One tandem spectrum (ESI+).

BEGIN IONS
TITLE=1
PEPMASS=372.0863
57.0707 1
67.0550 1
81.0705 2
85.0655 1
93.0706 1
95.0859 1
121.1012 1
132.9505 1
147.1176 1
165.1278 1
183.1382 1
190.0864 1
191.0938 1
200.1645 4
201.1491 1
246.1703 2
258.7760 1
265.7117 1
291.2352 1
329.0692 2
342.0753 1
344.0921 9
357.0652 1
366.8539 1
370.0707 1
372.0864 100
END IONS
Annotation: Precursor loses CO to 344.0921, CH2O to 342.0753. Fragments with one fitting formula: 165.1278 C11H17O+, 147.1176 C11H15+, 121.1012 C9H13+, 95.0859 C7H11+, 93.0706 C7H9+, 85.0655 C5H9O+, 81.0705 C6H9+. CE 27.5.

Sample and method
Organism listed for the study: Coptis chinensis
Acquired on: Q Exactive
Study: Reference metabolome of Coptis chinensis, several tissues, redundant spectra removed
